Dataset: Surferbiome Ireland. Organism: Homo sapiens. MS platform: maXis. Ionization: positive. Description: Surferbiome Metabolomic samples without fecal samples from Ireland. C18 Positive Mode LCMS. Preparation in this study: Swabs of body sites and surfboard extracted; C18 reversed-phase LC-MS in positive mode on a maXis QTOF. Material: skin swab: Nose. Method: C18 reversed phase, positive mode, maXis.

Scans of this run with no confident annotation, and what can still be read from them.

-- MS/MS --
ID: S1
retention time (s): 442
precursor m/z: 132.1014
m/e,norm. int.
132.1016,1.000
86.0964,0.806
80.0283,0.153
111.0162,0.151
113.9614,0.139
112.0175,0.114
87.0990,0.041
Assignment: Tentatively Leucine, CC(C)CC(N)C(=O)O or a related isomer (C6H13NO2, [M+H]+). Class: Carboxylic acids and derivatives. This scan alone may not settle the call.
Peak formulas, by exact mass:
- 86.0964 C5H12N+ loss of CH2O2
- 132.1016 C6H14NO2+ precursor
Ranked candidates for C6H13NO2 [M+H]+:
- Leucine, CC(C)CC(N)C(=O)O 51%
- Isoleucine, CCC(C)C(N)C(=O)O 6%
- none of these 43%

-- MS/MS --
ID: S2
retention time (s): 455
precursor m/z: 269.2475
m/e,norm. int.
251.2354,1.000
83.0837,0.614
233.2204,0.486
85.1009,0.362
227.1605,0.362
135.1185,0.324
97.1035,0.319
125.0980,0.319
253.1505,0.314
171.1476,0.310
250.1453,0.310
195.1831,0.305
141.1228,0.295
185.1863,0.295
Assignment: The ion is C17H33O2+. Much of the strong signal is not assigned to this ion.

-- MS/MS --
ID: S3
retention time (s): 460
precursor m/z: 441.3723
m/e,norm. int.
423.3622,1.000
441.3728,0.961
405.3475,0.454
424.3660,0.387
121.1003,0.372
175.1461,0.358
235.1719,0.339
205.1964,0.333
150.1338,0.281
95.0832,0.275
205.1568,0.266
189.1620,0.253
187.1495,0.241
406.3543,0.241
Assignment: The ion is C30H49O2+. This scan alone may not settle the call.

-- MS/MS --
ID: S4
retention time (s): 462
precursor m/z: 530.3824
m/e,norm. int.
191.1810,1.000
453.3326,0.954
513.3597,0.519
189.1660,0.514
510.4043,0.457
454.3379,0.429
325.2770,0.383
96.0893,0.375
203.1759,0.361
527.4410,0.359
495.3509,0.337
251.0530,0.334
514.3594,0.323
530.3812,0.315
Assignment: Ion formula probably C32H52NO5+. This scan alone may not settle the call.

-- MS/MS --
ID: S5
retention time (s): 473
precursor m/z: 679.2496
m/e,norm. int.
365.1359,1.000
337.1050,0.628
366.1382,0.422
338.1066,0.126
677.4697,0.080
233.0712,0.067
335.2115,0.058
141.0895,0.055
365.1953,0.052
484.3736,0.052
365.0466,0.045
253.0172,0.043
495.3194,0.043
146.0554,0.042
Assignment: Candidate ion formulas, none certain: C33H40N2NaO12+, score 0.11.

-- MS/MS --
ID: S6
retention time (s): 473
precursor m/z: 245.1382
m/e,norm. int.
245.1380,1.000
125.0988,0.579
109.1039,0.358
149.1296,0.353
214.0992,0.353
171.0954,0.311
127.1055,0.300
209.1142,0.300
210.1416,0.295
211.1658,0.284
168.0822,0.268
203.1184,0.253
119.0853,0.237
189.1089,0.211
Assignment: Ion formula probably C12H21O5+. This scan alone may not settle the call. Much of the strong signal is not assigned to this ion.

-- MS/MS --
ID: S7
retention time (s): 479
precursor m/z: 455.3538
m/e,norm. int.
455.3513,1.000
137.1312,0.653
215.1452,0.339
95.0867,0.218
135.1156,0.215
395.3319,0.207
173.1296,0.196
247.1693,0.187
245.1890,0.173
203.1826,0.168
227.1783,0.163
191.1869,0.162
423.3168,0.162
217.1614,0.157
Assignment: The ion is C30H47O3+. This scan alone may not settle the call.

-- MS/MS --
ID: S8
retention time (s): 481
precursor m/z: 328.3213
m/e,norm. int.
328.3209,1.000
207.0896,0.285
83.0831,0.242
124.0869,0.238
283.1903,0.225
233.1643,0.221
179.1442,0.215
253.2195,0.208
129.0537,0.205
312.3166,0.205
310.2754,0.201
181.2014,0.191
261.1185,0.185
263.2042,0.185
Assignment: Ion formula probably C20H42NO2+. Much of the strong signal is not assigned to this ion.

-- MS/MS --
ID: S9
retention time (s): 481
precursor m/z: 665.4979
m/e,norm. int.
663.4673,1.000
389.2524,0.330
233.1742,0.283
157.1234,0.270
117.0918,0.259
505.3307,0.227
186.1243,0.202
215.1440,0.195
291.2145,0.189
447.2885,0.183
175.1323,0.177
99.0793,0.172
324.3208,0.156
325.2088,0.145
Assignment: Small ions: 117.0918 C6H13O2+.

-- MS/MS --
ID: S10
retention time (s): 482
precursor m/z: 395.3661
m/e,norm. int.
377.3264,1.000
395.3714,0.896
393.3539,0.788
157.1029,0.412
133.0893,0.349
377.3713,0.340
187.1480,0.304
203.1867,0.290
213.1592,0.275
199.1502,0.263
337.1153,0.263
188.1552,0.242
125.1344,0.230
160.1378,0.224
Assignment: Not annotated.

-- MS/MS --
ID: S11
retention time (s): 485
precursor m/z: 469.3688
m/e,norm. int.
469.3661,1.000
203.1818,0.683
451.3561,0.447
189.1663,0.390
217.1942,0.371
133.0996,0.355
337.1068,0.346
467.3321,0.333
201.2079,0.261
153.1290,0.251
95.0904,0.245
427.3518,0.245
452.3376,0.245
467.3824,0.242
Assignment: Ion formula probably C31H49O3+. Much of the strong signal is not assigned to this ion.

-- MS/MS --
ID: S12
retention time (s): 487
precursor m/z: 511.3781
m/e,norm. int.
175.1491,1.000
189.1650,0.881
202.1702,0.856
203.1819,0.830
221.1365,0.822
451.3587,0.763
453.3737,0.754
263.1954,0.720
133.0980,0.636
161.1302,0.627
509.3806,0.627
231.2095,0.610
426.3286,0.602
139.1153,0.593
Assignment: Ion formula probably C33H51O4+. Much of the strong signal is not assigned to this ion.

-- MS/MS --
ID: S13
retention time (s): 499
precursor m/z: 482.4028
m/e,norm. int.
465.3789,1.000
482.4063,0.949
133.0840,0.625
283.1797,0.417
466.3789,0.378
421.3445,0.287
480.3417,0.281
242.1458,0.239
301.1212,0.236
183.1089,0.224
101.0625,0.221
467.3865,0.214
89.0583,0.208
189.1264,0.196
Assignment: Unassigned.

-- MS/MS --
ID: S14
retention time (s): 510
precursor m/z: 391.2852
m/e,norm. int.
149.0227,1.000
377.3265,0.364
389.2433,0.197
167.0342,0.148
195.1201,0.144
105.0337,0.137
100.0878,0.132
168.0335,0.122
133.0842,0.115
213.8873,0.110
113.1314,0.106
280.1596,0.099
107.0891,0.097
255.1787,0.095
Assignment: Likely formula C24H38O4 ([M+H]+, ion C24H39O4+). Class: Benzene and substituted derivatives.
Peak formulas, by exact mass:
- 105.0337 C7H5O+
- 149.0227 C8H5O3+
- 167.0342 C8H7O4+
Ranked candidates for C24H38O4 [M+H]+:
- Dioctyl Phthalate, CCCCCCCCOC(=O)c1ccccc1C(=O)OCCCCCCCC 5%
- Di-n-2-propylpentylphthalate, CCCC(CCC)COC(=O)c1ccccc1C(=O)OCC(CCC)CCC 4%
- 2-hexadecoxycarbonylbenzoic acid, CCCCCCCCCCCCCCCCOC(=O)c1ccccc1C(=O)O 3%
- 2-O-octan-3-yl 1-O-octyl benzene-1,2-dicarboxylate, CCCCCCCCOC(=O)c1ccccc1C(=O)OC(CC)CCCCC 3%
- none of these 85%

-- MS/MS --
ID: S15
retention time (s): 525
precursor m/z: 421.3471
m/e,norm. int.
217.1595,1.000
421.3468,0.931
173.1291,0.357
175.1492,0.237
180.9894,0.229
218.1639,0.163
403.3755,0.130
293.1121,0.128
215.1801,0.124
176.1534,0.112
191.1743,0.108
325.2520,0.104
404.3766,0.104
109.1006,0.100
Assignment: Ion formula probably C30H45O+.
Peak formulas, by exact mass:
- 109.1006 C8H13+
- 175.1492 C13H19+
- 215.1801 C16H23+
- 217.1595 C15H21O+
- 325.2520 C23H33O+ loss of C7H12
- 421.3468 C30H45O+ precursor

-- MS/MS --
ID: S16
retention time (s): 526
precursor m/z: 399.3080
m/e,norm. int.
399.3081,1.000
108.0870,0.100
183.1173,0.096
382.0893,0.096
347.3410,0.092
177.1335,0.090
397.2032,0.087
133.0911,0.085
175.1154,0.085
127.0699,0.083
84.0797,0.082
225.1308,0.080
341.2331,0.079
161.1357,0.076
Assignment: No annotation.

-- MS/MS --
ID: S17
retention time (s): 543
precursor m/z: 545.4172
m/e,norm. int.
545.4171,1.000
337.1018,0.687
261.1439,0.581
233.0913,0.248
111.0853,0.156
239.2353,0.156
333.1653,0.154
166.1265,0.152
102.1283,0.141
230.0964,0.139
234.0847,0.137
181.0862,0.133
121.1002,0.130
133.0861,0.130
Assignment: Small ions: 102.1283 C6H16N+.

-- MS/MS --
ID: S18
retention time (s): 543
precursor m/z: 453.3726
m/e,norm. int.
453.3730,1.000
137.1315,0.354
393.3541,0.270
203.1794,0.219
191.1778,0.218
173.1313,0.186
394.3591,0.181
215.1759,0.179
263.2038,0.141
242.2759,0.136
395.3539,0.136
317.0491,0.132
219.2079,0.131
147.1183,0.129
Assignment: Ion formula probably C31H49O2+.

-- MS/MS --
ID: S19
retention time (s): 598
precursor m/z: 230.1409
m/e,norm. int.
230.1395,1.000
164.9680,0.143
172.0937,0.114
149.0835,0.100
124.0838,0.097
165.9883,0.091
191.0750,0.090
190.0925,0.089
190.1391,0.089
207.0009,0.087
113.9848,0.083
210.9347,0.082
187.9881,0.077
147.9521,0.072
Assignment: Ion formula probably C12H16N5+. This spectrum alone may not be enough to confirm it.

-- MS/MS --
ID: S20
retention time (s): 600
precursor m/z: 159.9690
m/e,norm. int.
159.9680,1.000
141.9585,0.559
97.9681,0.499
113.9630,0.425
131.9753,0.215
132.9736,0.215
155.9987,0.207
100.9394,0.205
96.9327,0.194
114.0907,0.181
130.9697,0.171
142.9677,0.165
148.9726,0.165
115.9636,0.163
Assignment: Precursor loses H2O to 141.9585, CH2O2 to 113.9630.
